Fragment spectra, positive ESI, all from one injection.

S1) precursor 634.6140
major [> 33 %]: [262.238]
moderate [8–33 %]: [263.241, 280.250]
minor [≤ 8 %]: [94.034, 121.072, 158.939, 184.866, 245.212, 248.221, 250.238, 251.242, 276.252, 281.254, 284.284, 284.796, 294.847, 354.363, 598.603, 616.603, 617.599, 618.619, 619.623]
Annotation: Best ion formula, uncertain: C41H80NO3+. Confidence 0.65. Observed at 522 s.
Fragment ions: 248.221: C13H30NO3+ | 262.238: C14H32NO3+ | 616.603: C41H78NO2+ (H2O lost)

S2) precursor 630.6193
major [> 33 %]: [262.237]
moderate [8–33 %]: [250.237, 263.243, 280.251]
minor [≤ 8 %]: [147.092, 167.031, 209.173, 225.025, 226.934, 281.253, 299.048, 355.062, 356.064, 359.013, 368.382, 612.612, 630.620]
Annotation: Best ion formula, uncertain: C42H80NO2+. This ion alone may not settle the call. Some main peaks are unassigned, so the spectrum may be mixed. Observed at 562 s.

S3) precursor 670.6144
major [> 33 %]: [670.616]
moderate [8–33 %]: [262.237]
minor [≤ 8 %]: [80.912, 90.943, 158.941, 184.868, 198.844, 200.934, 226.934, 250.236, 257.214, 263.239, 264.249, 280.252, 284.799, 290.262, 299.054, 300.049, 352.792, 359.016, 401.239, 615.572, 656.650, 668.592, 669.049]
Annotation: Best ion formula, uncertain: C42H81NNaO3+. This ion alone may not settle the call. Observed at 548 s.

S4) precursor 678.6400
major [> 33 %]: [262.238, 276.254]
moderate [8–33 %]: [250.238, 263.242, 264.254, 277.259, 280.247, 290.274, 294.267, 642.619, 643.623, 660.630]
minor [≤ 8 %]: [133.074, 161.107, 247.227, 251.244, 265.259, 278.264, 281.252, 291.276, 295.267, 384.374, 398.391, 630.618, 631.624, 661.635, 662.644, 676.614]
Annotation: Losses from the precursor: H2O to 660.630, 2 H2O to 642.619. Observed at 534 s.

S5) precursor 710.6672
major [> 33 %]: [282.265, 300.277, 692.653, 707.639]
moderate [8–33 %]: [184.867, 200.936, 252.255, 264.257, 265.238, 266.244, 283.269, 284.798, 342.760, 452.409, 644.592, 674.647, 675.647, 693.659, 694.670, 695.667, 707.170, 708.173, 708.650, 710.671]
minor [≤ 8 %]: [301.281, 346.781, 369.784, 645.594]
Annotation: Best ion formula, uncertain: C44H88NO5+. Observed at 514 s.

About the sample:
MS platform: maXis
Run details: method: C18 reversed phase, ESI, maXis Q-TOF; run type: blank
Title: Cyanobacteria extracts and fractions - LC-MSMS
Tags: Cyanobacteria
Repository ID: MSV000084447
